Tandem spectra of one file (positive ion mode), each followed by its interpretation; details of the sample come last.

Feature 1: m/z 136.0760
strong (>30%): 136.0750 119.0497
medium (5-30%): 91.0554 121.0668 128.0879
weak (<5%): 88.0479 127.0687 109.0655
Composition C8H10NO+; not identified further. A better scan would help confirm this. Retention 0.6 min.

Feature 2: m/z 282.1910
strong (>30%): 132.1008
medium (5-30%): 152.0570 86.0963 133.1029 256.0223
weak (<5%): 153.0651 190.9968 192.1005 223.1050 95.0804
Likely formula C12H27NO6 ([M+H]+, ion C12H28NO6+). A better scan would help confirm this. Estimated probability 0.78. Retention 0.6 min.
Peak formulas, by exact mass: m/z 132.1008 C6H14NO2+ loss of C6H14O4 | m/z 86.0963 C5H12N+ loss of C7H16O6
Chance of each structure for C12H27NO6 [M+H]+: OCCOCCOCCOCCN(CCO)CCO (0.13) | OCCOCCNCCOCCOCCOCCO (0.05) | other (0.82)

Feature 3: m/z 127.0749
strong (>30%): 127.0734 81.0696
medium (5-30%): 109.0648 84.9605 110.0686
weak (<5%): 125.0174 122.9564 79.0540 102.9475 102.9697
Mass differences fit H2O to 109.0648, CH2O2 to 81.0696. Fragments with one fitting formula: 109.0648 C7H9O+, 81.0696 C6H9+, 79.0540 C6H7+. Retention 0.7 min.

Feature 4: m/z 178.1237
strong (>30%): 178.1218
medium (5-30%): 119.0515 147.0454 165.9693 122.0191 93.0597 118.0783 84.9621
Composition C11H16NO+; not identified further. A better scan would help confirm this. Retention 1.9 min.

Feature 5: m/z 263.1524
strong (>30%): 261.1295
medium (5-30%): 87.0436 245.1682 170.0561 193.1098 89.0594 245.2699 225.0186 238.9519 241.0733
Fragments with one fitting formula: 89.0594 C4H9O2+, 87.0436 C4H7O2+. Retention 2.2 min.

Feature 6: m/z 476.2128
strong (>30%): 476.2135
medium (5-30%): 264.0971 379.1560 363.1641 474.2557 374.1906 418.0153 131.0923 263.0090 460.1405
Likely formula C20H31N5O7 ([M+Na]+, ion C20H31N5NaO7+). Another ion of the same compound would help confirm this. Estimated probability 0.87. Retention 2.2 min.
Peak formulas, by exact mass: m/z 476.2135 precursor | m/z 379.1560 C15H24N4NaO6+ loss of C5H7NO | m/z 264.0971 C12H14N3O4+ | m/z 131.0923 C4H11N4O+

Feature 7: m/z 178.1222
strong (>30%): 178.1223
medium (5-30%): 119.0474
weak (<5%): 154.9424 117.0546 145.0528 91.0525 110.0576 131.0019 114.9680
Composition C11H16NO+; not identified further. A better scan would help confirm this. Retention 1.9 min.

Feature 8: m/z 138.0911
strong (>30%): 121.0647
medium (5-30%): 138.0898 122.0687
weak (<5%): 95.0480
Best ion formula, uncertain: C8H12NO+. A better scan would help confirm this. Estimated probability 0.80. Retention 0.6 min.
Peak formulas, by exact mass: m/z 138.0898 precursor | m/z 121.0647 C8H9O+ loss of NH3

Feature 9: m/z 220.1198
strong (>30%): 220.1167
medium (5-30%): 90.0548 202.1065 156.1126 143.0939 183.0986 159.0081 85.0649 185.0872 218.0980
Fragments with one fitting formula: 85.0649 C5H9O+. Retention 1.6 min.

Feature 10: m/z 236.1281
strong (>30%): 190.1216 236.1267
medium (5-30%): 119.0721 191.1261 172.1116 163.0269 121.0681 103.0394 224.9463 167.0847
Likely formula C13H17NO3 ([M+H]+, ion C13H18NO3+). A better scan would help confirm this. Estimated probability 0.78. Retention 2.1 min.
Peak formulas, by exact mass: m/z 236.1267 precursor | m/z 190.1216 C12H16NO+ loss of CH2O2 | m/z 172.1116 C12H14N+ loss of CH2O2 + H2O | m/z 119.0721 C8H9N+• | m/z 103.0394 C4H7O3+ loss of C9H11N

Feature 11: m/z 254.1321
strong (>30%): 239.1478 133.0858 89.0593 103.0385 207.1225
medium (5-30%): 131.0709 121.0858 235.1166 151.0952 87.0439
Not annotated. Retention 2.1 min.

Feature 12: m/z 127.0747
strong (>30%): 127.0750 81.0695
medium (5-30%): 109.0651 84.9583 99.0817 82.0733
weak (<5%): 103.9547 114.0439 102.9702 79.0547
Likely formula C7H10O2 ([M+H]+, ion C7H11O2+). A better scan would help confirm this. Estimated probability 0.80. Retention 0.8 min.
Peak formulas, by exact mass: m/z 127.0750 precursor | m/z 109.0651 C7H9O+ loss of H2O | m/z 81.0695 C6H9+ loss of CH2O2 | m/z 79.0547 C6H7+ loss of CH4O2
Chance of each structure for C7H10O2 [M+H]+: CC1CC(C)C(=O)C1=O (0.28) | 1-Cyclohexene-1-carboxylic acid, O=C(O)C1=CCCCC1 (0.03) | CCC1=C(O)C(=O)CC1 (0.03) | 3-Methyl-1,2-cyclohexanedione, CC1CCCC(=O)C1=O (0.03) | other (0.63)

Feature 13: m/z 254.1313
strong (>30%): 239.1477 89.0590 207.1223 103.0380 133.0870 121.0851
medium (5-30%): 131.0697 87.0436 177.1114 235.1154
Probably not a sample metabolite as such: magnesium adduct ion, MgC8H21N3O3Na+. Estimated probability 0.52. Retention 2.2 min.

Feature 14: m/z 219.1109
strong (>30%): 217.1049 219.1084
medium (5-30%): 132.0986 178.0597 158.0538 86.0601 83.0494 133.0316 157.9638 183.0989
Best ion formula, uncertain: C10H16N2NaO2+. Another ion of the same compound would help confirm this. Retention 1.7 min.

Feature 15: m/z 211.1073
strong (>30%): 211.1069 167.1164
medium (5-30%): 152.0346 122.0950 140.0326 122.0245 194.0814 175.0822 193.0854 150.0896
Best ion formula, uncertain: C10H15N2O3+. A better scan would help confirm this. Retention 2.2 min.

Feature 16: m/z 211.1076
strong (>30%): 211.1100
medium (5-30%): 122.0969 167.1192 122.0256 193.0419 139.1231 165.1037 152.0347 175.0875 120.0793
Mass differences fit C3H9N to 152.0347. Fragments with one fitting formula: 139.1231 C8H15N2+, 122.0969 C8H12N+. Retention 2.2 min.

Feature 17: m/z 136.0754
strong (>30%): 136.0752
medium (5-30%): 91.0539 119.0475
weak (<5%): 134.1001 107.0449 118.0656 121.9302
Composition C8H10NO+; not identified further. A better scan would help confirm this. Estimated probability 0.98. Retention 0.5 min.
Peak formulas, by exact mass: m/z 136.0752 precursor | m/z 118.0656 C8H8N+ loss of H2O | m/z 91.0539 C7H7+ loss of CH3NO

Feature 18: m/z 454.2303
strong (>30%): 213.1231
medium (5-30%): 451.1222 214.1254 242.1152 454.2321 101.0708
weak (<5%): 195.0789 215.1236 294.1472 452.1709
Likely formula C20H31N5O7 ([M+H]+, ion C20H32N5O7+). A better scan would help confirm this. Estimated probability 0.89. Retention 2.3 min.
Peak formulas, by exact mass: m/z 454.2321 precursor | m/z 213.1231 C10H17N2O3+ | m/z 101.0708 C4H9N2O+
Chance of each structure for C20H31N5O7 [M+H]+: CC(=O)NC(C)C(=O)NC(CCC(N)=O)C(=O)N1CCCC1C(=O)N1CCCC1C(=O)O (in silico) (0.16) | other (0.84)

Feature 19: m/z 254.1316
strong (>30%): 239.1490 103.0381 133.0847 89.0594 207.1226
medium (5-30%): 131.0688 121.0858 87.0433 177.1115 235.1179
Unassigned. Retention 2.1 min.

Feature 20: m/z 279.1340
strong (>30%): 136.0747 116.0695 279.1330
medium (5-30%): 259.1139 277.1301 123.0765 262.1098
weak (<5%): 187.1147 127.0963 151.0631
Likely tyrosyl-proline, NC(Cc1ccc(O)cc1)C(=O)N1CCCC1C(=O)O or a close isomer (C14H18N2O4, [M+H]+). Likely class: Carboxylic acids and derivatives. Estimated probability 0.75. Retention 2.0 min.
Peak formulas, by exact mass: m/z 136.0747 C8H10NO+ loss of C6H9NO3 | m/z 123.0765 C3H11N2O3+ loss of C11H8O | m/z 116.0695 C5H10NO2+ loss of C9H9NO2
Chance of each structure for C14H18N2O4 [M+H]+: tyrosyl-proline, NC(Cc1ccc(O)cc1)C(=O)N1CCCC1C(=O)O (0.43) | other (0.57)

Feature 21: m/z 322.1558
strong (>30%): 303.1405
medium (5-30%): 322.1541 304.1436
Best ion formula, uncertain: C19H20N3O2+. A better scan would help confirm this. Retention 2.2 min.

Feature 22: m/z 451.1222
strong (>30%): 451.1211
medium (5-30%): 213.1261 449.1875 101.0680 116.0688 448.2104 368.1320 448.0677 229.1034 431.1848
Unknown. Retention 2.3 min.

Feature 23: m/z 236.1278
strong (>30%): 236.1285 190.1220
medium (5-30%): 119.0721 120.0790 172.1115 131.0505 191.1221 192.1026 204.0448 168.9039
Likely formula C13H17NO3 ([M+H]+, ion C13H18NO3+). A better scan would help confirm this. Estimated probability 0.78. Retention 2.1 min.
Peak formulas, by exact mass: m/z 236.1285 precursor | m/z 192.1026 C11H14NO2+ loss of C2H4O | m/z 190.1220 C12H16NO+ loss of CH2O2 | m/z 172.1115 C12H14N+ loss of CH2O2 + H2O | m/z 119.0721 C8H9N+•

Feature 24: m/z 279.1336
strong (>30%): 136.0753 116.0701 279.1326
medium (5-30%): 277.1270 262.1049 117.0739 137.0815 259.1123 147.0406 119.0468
Tentatively tyrosyl-proline, NC(Cc1ccc(O)cc1)C(=O)N1CCCC1C(=O)O or a related isomer (C14H18N2O4, [M+H]+). A better scan would help confirm this. Estimated probability 0.54. Retention 2.0 min.
Peak formulas, by exact mass: m/z 279.1326 precursor | m/z 147.0406 C4H7N2O4+ loss of C10H12 | m/z 136.0753 C8H10NO+ loss of C6H9NO3 | m/z 116.0701 C5H10NO2+ loss of C9H9NO2
Chance of each structure for C14H18N2O4 [M+H]+: tyrosyl-proline, NC(Cc1ccc(O)cc1)C(=O)N1CCCC1C(=O)O (0.35) | other (0.65)

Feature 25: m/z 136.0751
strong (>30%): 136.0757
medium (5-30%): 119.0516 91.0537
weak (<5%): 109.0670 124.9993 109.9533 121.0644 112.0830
Composition C8H10NO+; not identified further. A better scan would help confirm this. Retention 0.5 min.

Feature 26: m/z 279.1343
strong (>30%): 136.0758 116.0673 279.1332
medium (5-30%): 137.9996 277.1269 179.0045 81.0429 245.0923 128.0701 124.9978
Tentatively tyrosyl-proline, NC(Cc1ccc(O)cc1)C(=O)N1CCCC1C(=O)O or a related isomer (C14H18N2O4, [M+H]+). Retention 2.0 min.

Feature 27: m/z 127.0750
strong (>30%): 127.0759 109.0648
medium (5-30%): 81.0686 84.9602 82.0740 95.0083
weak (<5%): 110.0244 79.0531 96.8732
Composition C7H11O2+; not identified further. A better scan would help confirm this. Retention 0.8 min.

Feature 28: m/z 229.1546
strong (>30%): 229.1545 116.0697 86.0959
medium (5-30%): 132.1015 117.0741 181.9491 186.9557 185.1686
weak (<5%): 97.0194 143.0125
Likely formula C11H20N2O3 ([M+H]+, ion C11H21N2O3+). Likely class: Carboxylic acids and derivatives. A better scan would help confirm this. Estimated probability 0.93. Retention 2.1 min.
Peak formulas, by exact mass: m/z 229.1545 precursor | m/z 132.1015 C6H14NO2+ loss of C5H7NO | m/z 116.0697 C5H10NO2+ loss of C6H11NO | m/z 86.0959 C5H12N+ loss of C6H9NO3
Chance of each structure for C11H20N2O3 [M+H]+: H-Ile-Pro-OH, CCC(C)C(N)C(=O)N1CCCC1C(=O)O (0.09) | Leucylproline, CC(C)CC(N)C(=O)N1CCCC1C(=O)O (0.07) | other (0.84)

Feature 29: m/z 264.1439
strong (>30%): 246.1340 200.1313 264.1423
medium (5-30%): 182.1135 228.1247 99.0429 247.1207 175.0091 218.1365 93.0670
Likely formula C11H21NO6 ([M+H]+, ion C11H22NO6+). Retention 0.7 min.

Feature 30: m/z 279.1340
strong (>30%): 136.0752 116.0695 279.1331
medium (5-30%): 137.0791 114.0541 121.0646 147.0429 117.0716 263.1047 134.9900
Likely tyrosyl-proline, NC(Cc1ccc(O)cc1)C(=O)N1CCCC1C(=O)O or a close isomer (C14H18N2O4, [M+H]+). Likely class: Carboxylic acids and derivatives. Estimated probability 0.85. Retention 2.0 min.
Peak formulas, by exact mass: m/z 279.1331 precursor | m/z 147.0429 C9H7O2+ loss of C5H12N2O2 | m/z 136.0752 C8H10NO+ loss of C6H9NO3 | m/z 121.0646 C8H9O+ loss of C6H10N2O3 | m/z 116.0695 C5H10NO2+ loss of C9H9NO2 | m/z 114.0541 C5H8NO2+ loss of C9H11NO2
Chance of each structure for C14H18N2O4 [M+H]+: tyrosyl-proline, NC(Cc1ccc(O)cc1)C(=O)N1CCCC1C(=O)O (0.85) | other (0.15)

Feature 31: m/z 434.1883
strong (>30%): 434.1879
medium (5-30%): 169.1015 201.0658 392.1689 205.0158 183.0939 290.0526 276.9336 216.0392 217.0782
Tentatively Acetophenazine, CC(=O)c1ccc2c(c1)N(CCCN1CCN(CCO)CC1)c1ccccc1S2 or a related isomer (C23H29N3O2S, [M+Na]+). A better scan would help confirm this. Estimated probability 0.52. Retention 1.0 min.
Peak formulas, by exact mass: m/z 434.1879 precursor | m/z 217.0782 C12H13N2S+ | m/z 183.0939 C9H15N2S+
Chance of each structure for C23H29N3O2S [M+Na]+: Acetophenazine, CC(=O)c1ccc2c(c1)N(CCCN1CCN(CCO)CC1)c1ccccc1S2 (0.31) | other (0.69)

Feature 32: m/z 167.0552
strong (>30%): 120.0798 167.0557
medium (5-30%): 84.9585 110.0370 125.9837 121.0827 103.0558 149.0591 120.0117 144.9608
Best ion formula, uncertain: C6H7N4O2+. The call may need more than this one scan. Some main peaks are unassigned, so the spectrum may be mixed. Retention 1.1 min.

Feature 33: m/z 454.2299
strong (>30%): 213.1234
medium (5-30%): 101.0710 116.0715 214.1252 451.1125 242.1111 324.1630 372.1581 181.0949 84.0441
Likely formula C20H31N5O7 ([M+H]+, ion C20H32N5O7+). A better scan would help confirm this. Estimated probability 0.89. Retention 2.2 min.
Peak formulas, by exact mass: m/z 213.1234 C10H17N2O3+ | m/z 101.0710 C4H9N2O+ | m/z 84.0441 C4H6NO+
Chance of each structure for C20H31N5O7 [M+H]+: CC(=O)NC(C)C(=O)NC(CCC(N)=O)C(=O)N1CCCC1C(=O)N1CCCC1C(=O)O (in silico) (0.16) | other (0.84)

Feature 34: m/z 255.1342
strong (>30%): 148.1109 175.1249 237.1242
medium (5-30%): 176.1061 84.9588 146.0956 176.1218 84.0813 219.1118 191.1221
[M+H]+ of C12H18N2O4; best candidate, uncertain: pyrraline, NC(CCCCn1c(C=O)ccc1CO)C(=O)O. Likely class: Carboxylic acids and derivatives. Estimated probability 0.60. Retention 1.9 min.
Peak formulas, by exact mass: m/z 237.1242 C12H17N2O3+ loss of H2O | m/z 219.1118 C12H15N2O2+ loss of 2 H2O | m/z 176.1061 C11H14NO+ loss of CH5NO3 | m/z 148.1109 C10H14N+ loss of C2H5NO4 | m/z 146.0956 C10H12N+ loss of C2H7NO4 | m/z 84.0813 C5H10N+ loss of C7H9NO4
Chance of each structure for C12H18N2O4 [M+H]+: pyrraline, NC(CCCCn1c(C=O)ccc1CO)C(=O)O (0.60) | other (0.40)

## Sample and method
Sample origin: Homo sapiens
MS platform: maXis
Study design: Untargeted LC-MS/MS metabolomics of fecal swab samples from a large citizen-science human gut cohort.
Clinical group: unhealthy (not otherwise specified)
Material: feces
Extract: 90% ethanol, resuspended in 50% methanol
Study: AmericanGut3K dataset
